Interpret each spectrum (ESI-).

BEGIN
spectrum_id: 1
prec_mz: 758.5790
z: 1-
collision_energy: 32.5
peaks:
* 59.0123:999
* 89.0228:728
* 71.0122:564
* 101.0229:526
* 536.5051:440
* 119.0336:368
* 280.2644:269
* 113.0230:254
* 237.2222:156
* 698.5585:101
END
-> Composition C42H80NO10-; not identified further. Some main peaks are unassigned, so the spectrum may be mixed. Eluted at 3.2 min.

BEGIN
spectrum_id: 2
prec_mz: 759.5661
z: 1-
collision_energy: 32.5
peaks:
* 78.9574:999
* 168.0420:971 = C4H11NO4P-
* 685.5293:632 = C38H74N2O6P- (C3H6O2 lost)
* 59.0123:72
* 122.9840:30
END
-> Composition C41H80N2O8P-; not identified further. Confidence 1.00. Eluted at 3.0 min.

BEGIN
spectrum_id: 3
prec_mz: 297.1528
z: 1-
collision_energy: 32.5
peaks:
* 297.1529:999 = C16H25O3S- (precursor)
* 183.0114:79 = C8H7O3S-
* 135.1096:12
* 184.0193:12 = C8H8O3S-•
* 149.0080:11
* 51.9472:9
END
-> Tentative composition C16H25O3S-. Confidence 0.59. Eluted at 3.2 min.
Possible structures for C16H26O3S [M-H]- (probability): 4-decan-3-ylbenzenesulfonic acid, CCCCCCCC(CC)c1ccc(S(=O)(=O)O)cc1, p=0.15 | 4-decylbenzenesulfonic acid, CCCCCCCCCCc1ccc(S(=O)(=O)O)cc1, p=0.04 | none of these, p=0.81

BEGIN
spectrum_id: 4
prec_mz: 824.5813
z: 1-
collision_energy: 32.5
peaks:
* 303.2329:999 = C20H31O2-
* 59.0123:181
* 464.3138:140 = C23H47NO6P-
* 78.9574:101
* 259.2429:80 = C19H31-
* 224.0683:51 = C7H15NO5P-
* 446.3055:45 = C30H40NO2-
* 750.5364:45
* 168.0423:38
* 239.2381:37
END
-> Tentatively the lipid PC O-36:5 (C44H80NO7P, [M+CH3COO]-). Confidence 0.57. Eluted at 3.2 min.

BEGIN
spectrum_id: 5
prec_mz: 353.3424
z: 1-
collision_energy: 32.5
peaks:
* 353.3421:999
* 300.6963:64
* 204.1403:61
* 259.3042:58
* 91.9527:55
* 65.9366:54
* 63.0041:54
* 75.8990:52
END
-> Tentative composition C23H45O2-. Eluted at 3.2 min.

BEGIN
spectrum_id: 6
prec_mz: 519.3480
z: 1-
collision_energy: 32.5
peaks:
* 459.3272:999 = C32H43O2- (C2H4O2 lost)
* 59.0122:55
* 51.0373:50
* 362.2973:41
* 90.0512:34
* 93.0761:34
END
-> Tentative composition C34H47O4-. A better scan would help confirm this. Confidence 0.82. Eluted at 3.0 min.

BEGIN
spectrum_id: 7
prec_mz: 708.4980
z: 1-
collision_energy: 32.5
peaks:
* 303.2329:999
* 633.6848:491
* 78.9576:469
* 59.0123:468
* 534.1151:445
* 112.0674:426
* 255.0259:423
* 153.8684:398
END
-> Tentative composition C40H71NO7P-. A better scan would help confirm this. Some main peaks are unassigned, so the spectrum may be mixed. Eluted at 3.2 min.

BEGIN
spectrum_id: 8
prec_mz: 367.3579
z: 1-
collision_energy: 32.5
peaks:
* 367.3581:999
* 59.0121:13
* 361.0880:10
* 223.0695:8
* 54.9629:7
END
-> Tentative composition C24H47O2-. Eluted at 3.2 min.

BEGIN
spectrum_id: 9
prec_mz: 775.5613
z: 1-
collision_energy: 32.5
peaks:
* 168.0421:999 = C4H11NO4P-
* 78.9575:885
* 701.5239:290 = C38H74N2O7P- (C3H6O2 lost)
* 698.4441:62
* 270.9059:60
* 148.1194:59
* 645.7007:58
* 387.0267:57
* 463.1726:55
* 93.0388:51
END
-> Tentatively the lipid SM 34:2;O3 (C39H77N2O7P, [M+CH3COO]-). Confidence 0.68. Eluted at 3.0 min.

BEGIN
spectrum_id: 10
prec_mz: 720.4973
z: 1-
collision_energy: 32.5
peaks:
* 301.2172:999 = C20H29O2-
* 257.2276:248 = C19H29-
* 436.2834:235 = C21H43NO6P-
* 303.2330:228 = C20H31O2-
* 78.9575:166
* 140.0105:130 = C6H4O4-•
* 59.0123:115
* 196.0368:103
* 418.2742:90
* 239.2379:82 = C16H31O-
END
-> Tentatively the lipid PE O-36:6 (C41H72NO7P, [M-H]-). Confidence 0.51. Eluted at 3.2 min.

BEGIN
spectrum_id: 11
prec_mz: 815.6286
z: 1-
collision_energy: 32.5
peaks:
* 78.9575:999
* 168.0421:919 = C4H11NO4P-
* 741.5916:559 = C42H82N2O6P- (C3H6O2 lost)
* 59.0122:58
* 122.9838:52
* 113.0231:22
END
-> Composition C45H88N2O8P-; not identified further. Class: Sphingolipids. Confidence 1.00. Eluted at 3.3 min.

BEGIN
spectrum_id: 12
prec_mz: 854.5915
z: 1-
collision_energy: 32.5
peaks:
* 303.2331:999 = C20H31O2-
* 269.2502:487
* 304.2373:234
* 330.2477:133
* 742.5625:132 = C45H76NO7-
* 259.2427:122 = C19H31-
* 390.3737:121 = C26H48NO-
* 575.1465:114
* 78.9574:101
* 344.3821:91
END
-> Tentative composition C47H85NO10P-. Confidence 0.89. Eluted at 3.2 min.

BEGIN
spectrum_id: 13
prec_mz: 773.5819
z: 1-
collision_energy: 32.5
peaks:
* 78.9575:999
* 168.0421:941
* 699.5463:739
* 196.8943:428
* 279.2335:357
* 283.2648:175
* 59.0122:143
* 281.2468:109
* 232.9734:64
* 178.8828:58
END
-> Tentative composition C42H82N2O8P-. Eluted at 3.1 min.

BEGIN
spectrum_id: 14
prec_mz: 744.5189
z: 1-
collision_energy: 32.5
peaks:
* 281.2487:999 = C18H33O2-
* 255.2329:358 = C16H31O2-
* 744.5212:88 = C40H75NO9P- (precursor)
* 78.9576:52
* 295.2273:45 = C18H31O3-
* 168.0052:45
* 152.9947:38
* 454.0666:37
* 356.3792:33
* 643.2202:33
END
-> Tentative composition C40H75NO9P-. Confidence 0.61. Eluted at 3.0 min.
Possible structures for C40H76NO9P [M-H]- (probability): CCCCCCCCC=CCCCCCCCC(=O)OC(COC(=O)CCCCCCCCCCCCCCC)COP(=O)(O)OCC(N)C=O, p=0.19 | CCCCCCCCCCCC=CCCCCC(=O)OCC(COP(=O)(O)OCCNC(=O)CCCCCCCCCCCCC)OC(=O)CC, p=0.04 | none of these, p=0.77

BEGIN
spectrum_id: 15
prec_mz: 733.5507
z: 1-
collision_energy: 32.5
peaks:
* 78.9574:999
* 168.0420:927 = C4H11NO4P-
* 659.5135:689 = C36H72N2O6P- (C3H6O2 lost)
* 59.0122:89
* 122.9838:36
END
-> Composition C39H78N2O8P-; not identified further. Confidence 0.99. Eluted at 3.0 min.

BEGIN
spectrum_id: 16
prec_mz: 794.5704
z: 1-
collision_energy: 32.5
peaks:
* 279.2329:999 = C18H31O2-
* 255.2325:732 = C16H31O2-
* 347.2592:412 = C22H35O3-
* 329.2497:297
* 256.2361:249
* 345.2436:216 = C22H33O3-
* 78.9574:187
* 59.0122:158
* 143.0700:146
* 140.0103:134
END
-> Likely formula C45H82NO8P ([M-H]-, ion C45H81NO8P-). A better scan would help confirm this. Confidence 0.93. Eluted at 3.2 min.

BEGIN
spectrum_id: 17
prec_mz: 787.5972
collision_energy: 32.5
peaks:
* 78.9574:999
* 168.0421:892 = C4H11NO4P-
* 713.5606:663 = C40H78N2O6P- (C3H6O2 lost)
* 59.0123:67
* 122.9840:44
END
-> Composition C43H84N2O8P-; not identified further. Confidence 1.00. Eluted at 3.2 min.

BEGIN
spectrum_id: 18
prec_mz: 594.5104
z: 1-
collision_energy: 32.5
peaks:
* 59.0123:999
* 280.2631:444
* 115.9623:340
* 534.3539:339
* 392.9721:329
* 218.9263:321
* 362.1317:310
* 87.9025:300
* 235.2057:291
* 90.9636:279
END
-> Tentative composition C36H68NO5-. Some main peaks are unassigned, so the spectrum may be mixed. Eluted at 3.3 min.

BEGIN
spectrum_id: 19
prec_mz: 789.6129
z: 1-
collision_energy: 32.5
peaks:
* 78.9574:999
* 168.0420:928 = C4H11NO4P-
* 715.5760:634 = C40H80N2O6P- (C3H6O2 lost)
* 59.0123:56
* 122.9838:33
END
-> Composition C43H86N2O8P-; not identified further. Class: Sphingolipids. Confidence 1.00. Eluted at 3.2 min.

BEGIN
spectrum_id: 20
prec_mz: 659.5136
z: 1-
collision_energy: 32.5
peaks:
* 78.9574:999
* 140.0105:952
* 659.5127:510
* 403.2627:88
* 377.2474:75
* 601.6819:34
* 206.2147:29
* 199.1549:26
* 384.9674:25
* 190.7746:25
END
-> Tentative composition C36H72N2O6P-. A better scan would help confirm this. Eluted at 3.2 min.

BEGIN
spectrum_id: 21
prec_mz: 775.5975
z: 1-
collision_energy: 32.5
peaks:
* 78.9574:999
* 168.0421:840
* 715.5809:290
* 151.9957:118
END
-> Composition C42H84N2O8P-; not identified further. Eluted at 3.3 min.

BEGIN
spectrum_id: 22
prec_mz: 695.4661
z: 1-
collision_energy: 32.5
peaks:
* 255.2329:999 = C16H31O2-
* 152.9948:477
* 78.9575:313
* 303.2323:188 = C20H31O2-
* 391.2276:112
* 409.2375:59
* 255.2602:39
* 96.9679:33
* 59.0121:33
* 653.2802:29
END
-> Tentatively the lipid PA 34:1 (C37H71O8P, [M+Na-2H]-). Another ion of the same compound would help confirm this. Confidence 0.54. Eluted at 3.0 min.

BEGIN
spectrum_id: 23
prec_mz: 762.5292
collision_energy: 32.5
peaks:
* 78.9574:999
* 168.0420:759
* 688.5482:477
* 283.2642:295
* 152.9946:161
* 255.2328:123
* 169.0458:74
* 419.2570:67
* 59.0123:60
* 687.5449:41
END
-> Composition C40H77NO10P-; not identified further. A better scan would help confirm this. The spectrum may be mixed. Eluted at 3.1 min.

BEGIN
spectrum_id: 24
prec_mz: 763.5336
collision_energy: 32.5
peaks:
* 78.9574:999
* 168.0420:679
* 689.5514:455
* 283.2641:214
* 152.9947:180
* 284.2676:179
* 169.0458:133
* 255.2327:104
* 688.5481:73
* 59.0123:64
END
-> Composition C40H77NO10P-; not identified further. What was isolated is the M+1 isotope of that ion. Eluted at 3.1 min.

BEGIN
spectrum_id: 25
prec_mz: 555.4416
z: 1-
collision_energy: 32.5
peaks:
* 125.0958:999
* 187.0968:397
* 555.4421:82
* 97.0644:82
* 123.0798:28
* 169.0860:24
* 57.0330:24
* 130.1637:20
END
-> Likely formula C36H60O4 ([M-H]-, ion C36H59O4-). Eluted at 3.2 min.

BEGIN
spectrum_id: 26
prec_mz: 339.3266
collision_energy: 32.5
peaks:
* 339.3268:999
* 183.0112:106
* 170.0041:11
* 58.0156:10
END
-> Tentative composition C22H43O2-. May be an in-source fragment. Eluted at 3.1 min.

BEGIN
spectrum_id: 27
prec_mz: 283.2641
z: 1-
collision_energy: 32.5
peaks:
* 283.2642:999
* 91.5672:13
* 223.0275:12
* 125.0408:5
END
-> Tentative composition C18H35O2-. A better scan would help confirm this. Eluted at 3.1 min.

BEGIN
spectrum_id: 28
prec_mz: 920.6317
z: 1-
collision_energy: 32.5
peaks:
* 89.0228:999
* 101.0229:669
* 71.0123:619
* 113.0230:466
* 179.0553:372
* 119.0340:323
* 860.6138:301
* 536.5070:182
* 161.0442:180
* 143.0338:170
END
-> Likely formula C46H87NO13 ([M+CH3COO]-, ion C48H90NO15-). Eluted at 3.1 min.

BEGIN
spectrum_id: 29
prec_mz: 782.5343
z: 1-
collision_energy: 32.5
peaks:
* 281.2483:999 = C18H33O2-
* 78.9575:856
* 335.2224:739 = C20H31O4-
* 279.2330:495 = C18H31O2-
* 464.3141:471 = C23H47NO6P-
* 255.2325:410 = C16H31O2-
* 283.2645:357 = C18H35O2-
* 782.5284:338 = C43H77NO9P- (precursor)
* 140.0114:336 = C2H7NO4P-
* 317.2124:325 = C20H29O3-
END
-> Tentative composition C43H77NO9P-. Confidence 0.89. Eluted at 3.0 min.

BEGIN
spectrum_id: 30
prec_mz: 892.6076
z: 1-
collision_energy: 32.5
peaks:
* 283.2669:999
* 327.2329:979 = C22H31O2-
* 283.2427:194 = C21H31-
* 508.3416:170
* 78.9573:151
* 229.1962:73 = C17H25-
END
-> Composition C50H87NO10P-; not identified further. Class: Glycerophospholipids. Confidence 0.99. Eluted at 3.3 min.

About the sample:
Organism or sample type: Homo sapiens
Mass spectrometer: Thermo Q Exactive Orbitrap
Material: whole blood
Method: reversed-phase C18, negative mode
Clinical group: healthy control
Extract: methanol
Sample metadata: chromatography: Reversed phase; Phenomenex Kinetex C18 (30 x 2.1mm,1.7um); disease state: Healthy control
Project: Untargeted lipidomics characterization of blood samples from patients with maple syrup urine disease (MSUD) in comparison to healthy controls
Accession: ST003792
